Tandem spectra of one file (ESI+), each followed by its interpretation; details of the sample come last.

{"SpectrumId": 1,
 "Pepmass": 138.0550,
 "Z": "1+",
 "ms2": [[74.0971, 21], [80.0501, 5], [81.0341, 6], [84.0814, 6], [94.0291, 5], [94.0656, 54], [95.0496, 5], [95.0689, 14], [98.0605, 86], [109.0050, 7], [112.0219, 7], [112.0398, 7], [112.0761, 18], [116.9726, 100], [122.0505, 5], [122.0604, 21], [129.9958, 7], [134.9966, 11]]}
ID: Ion formula C7H8NO2+; adduct and structure open. Some main peaks are unassigned, so the spectrum may be mixed. Observed at 474 s.

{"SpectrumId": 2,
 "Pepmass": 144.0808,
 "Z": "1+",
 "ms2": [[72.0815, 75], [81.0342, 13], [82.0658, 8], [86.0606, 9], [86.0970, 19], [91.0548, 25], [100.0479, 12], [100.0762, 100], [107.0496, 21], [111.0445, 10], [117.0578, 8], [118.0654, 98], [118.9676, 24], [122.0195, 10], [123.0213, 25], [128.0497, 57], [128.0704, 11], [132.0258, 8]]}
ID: Ion formula C10H10N+; adduct and structure open. Observed at 473 s.

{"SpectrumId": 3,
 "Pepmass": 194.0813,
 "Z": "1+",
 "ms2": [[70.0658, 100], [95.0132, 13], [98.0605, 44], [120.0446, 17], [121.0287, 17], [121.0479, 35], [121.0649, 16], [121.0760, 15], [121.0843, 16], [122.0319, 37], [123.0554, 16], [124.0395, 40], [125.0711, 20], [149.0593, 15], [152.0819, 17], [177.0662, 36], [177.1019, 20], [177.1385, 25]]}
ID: Ion C10H12NO3+, likely [M+H]+ of C10H11NO3; structure open. Estimated probability 0.84. Observed at 474 s.
Assigned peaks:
  149.0593 C9H9O2+
  124.0395 C6H6NO2+
  121.0649 C8H9O+
  121.0287 C7H5O2+
  120.0446 C7H6NO+
  98.0605 C5H8NO+
  95.0132 C5H3O2+
  70.0658 C4H8N+
Ranked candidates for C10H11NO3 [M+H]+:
  1-[2-(furan-2-yl)-2-oxoethyl]pyrrolidin-2-one, O=C(CN1CCCC1=O)c1ccco1: 0.37
  other: 0.63

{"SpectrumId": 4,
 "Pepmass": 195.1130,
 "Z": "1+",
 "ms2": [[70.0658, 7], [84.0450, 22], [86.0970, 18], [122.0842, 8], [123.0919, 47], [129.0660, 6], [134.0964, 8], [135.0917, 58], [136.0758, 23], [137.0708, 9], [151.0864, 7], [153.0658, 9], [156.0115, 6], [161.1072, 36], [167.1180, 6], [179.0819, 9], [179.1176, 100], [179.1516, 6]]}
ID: Ion formula C10H15N2O2+; adduct and structure open. Estimated probability 0.93. Observed at 472 s.
Assigned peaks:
  179.0819 C9H11N2O2+
  167.1180 C9H15N2O+
  153.0658 C7H9N2O2+
  151.0864 C8H11N2O+
  137.0708 C7H9N2O+
  136.0758 C8H10NO+
  135.0917 C8H11N2+
  134.0964 C9H12N+
  129.0660 C5H9N2O2+
  123.0919 C7H11N2+
  86.0970 C5H12N+
  84.0450 C4H6NO+
  70.0658 C4H8N+

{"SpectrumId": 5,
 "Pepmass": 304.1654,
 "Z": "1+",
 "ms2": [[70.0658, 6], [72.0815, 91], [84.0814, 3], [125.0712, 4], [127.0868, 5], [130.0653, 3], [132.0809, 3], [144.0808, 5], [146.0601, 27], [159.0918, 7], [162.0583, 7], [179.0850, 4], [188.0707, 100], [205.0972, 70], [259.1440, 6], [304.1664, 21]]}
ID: [M+H]+ of C16H21N3O3; probably Val-trp, CC(C)C(N)C(=O)NC(Cc1c[nH]c2ccccc12)C(=O)O or a near isomer. Likely class: Carboxylic acids and derivatives. Estimated probability 0.87. Observed at 475 s.
Assigned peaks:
  304.1664 precursor
  259.1440 C15H19N2O2+
  205.0972 C11H13N2O2+
  188.0707 C11H10NO2+
  179.0850 C14H11+
  159.0918 C10H11N2+
  146.0601 C9H8NO+
  144.0808 C10H10N+
  127.0868 C6H11N2O+
  72.0815 C4H10N+
  70.0658 C4H8N+
Ranked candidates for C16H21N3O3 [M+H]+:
  Val-trp, CC(C)C(N)C(=O)NC(Cc1c[nH]c2ccccc12)C(=O)O: 0.87
  other: 0.13

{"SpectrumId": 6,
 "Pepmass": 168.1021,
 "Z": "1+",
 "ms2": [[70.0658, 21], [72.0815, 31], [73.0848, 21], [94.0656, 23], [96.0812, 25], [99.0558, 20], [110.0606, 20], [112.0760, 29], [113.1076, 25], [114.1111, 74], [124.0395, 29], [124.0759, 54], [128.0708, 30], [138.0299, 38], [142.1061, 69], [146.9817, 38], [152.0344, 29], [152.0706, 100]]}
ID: Best ion formula, uncertain: C9H14NO2+. Some main peaks are unassigned, so the spectrum may be mixed. Observed at 473 s.

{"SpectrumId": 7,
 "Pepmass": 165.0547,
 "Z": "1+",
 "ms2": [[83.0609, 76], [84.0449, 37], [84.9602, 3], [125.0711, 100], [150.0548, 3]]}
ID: Ion formula C9H9O3+; adduct and structure open. A better scan would help confirm this. Some main peaks are unassigned, so the spectrum may be mixed. Observed at 474 s.

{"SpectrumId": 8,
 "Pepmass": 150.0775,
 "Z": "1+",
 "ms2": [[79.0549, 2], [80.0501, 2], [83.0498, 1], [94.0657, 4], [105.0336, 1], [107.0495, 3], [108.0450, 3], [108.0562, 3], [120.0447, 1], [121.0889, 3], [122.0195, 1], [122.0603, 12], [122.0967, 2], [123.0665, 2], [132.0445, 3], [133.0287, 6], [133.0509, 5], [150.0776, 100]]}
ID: Ion C6H8N5+, likely [M+H]+ of C6H7N5; structure open. Observed at 476 s.

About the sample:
MS platform: Q Exactive
Run details: run type: medium control; medium: MYM; extract: methanol
Project: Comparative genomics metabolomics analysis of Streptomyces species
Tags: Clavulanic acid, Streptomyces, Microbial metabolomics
